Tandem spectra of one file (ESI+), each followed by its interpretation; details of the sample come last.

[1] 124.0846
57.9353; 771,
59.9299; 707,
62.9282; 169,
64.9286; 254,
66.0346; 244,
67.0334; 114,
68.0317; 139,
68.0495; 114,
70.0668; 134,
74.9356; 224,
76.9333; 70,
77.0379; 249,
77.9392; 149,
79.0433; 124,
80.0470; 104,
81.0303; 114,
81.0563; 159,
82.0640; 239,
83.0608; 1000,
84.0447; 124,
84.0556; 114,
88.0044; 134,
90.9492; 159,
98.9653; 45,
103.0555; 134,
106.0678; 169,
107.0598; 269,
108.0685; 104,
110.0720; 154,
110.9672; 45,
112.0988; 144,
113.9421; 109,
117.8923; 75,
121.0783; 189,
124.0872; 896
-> Formula: undetermined. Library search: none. RT = 10.8 min

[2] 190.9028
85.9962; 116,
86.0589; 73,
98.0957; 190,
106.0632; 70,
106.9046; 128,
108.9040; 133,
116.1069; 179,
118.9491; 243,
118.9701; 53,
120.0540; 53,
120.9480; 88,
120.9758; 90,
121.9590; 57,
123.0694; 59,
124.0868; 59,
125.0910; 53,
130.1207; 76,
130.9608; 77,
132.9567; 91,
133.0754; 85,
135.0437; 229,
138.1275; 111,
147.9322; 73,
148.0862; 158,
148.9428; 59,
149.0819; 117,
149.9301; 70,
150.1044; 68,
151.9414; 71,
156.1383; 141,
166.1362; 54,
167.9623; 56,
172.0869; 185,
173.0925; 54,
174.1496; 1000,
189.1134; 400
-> Formula: undetermined. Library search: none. RT = 10.8 min

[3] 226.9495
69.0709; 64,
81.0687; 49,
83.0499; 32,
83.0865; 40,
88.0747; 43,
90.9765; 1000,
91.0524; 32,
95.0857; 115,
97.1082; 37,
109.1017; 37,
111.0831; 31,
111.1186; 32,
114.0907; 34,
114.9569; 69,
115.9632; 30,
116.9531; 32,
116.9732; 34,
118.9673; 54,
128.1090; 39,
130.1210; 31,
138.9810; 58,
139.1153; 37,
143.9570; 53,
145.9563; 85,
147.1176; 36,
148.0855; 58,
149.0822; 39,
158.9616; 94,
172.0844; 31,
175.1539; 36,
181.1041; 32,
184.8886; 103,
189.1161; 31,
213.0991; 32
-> Formula: undetermined. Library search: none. RT = 10.8 min

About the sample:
Sample metadata: run type: blank
Data set: 20200311 Pseudomonas psychrophila sp JB418 MS2
